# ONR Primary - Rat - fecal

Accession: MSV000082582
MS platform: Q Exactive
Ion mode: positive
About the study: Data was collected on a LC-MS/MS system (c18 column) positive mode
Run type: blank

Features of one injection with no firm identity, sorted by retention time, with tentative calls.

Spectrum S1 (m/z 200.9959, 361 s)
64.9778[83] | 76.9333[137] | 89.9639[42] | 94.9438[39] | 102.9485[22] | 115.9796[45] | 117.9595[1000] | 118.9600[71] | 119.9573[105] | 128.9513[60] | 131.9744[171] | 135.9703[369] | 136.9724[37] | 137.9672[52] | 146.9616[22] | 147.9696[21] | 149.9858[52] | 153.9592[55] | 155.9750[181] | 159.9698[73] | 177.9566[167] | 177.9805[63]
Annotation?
Likely inorganic or metal-containing ion. Estimated probability 0.80.

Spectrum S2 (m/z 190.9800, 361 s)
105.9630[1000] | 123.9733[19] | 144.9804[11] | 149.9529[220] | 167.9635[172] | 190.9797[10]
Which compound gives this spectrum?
Likely inorganic or metal-containing ion. Estimated probability 0.80.

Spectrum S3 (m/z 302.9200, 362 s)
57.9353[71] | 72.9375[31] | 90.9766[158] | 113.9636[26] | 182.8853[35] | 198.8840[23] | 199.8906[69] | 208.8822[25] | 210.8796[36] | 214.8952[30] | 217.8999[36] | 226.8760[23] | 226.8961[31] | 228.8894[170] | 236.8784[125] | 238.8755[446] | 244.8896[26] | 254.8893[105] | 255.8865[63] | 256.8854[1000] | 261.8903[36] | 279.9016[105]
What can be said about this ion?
Likely inorganic or metal-containing ion. Estimated probability 0.80.

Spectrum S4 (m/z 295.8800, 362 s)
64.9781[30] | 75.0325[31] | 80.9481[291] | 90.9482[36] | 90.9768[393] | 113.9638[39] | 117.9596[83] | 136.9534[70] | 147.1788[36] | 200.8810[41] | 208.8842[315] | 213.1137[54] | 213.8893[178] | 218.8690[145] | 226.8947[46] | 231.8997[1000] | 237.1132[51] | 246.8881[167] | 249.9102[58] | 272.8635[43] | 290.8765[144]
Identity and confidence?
Likely inorganic or metal-containing ion. Estimated probability 0.80.

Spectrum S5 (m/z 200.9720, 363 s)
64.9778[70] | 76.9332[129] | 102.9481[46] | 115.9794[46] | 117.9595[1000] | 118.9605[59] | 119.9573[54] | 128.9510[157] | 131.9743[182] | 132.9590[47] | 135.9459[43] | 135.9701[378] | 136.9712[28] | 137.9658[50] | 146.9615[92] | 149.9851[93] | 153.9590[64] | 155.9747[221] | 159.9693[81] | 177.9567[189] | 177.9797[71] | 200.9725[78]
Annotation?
Likely inorganic or metal-containing ion. Estimated probability 0.80.

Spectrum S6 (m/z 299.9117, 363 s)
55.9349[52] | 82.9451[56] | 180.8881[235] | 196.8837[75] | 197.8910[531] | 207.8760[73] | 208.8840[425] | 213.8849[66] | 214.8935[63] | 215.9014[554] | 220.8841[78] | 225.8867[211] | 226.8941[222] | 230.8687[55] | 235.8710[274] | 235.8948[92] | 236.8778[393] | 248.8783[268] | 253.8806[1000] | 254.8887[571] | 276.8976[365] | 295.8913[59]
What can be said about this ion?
Likely inorganic or metal-containing ion. Estimated probability 0.80.

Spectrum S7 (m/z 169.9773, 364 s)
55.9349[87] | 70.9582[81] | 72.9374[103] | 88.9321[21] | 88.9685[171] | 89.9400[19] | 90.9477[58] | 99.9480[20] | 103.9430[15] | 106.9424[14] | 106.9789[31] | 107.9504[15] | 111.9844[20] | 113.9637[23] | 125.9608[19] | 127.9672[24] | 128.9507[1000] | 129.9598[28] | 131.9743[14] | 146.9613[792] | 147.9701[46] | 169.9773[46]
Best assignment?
Likely inorganic or metal-containing ion. Estimated probability 0.80.

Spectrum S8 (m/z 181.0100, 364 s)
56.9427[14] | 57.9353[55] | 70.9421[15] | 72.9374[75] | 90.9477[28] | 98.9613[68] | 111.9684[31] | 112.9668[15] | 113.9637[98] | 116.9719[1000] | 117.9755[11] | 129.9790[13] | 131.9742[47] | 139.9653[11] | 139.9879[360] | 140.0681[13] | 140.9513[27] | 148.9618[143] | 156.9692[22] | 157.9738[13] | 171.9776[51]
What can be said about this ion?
Likely inorganic or metal-containing ion. Estimated probability 0.80.
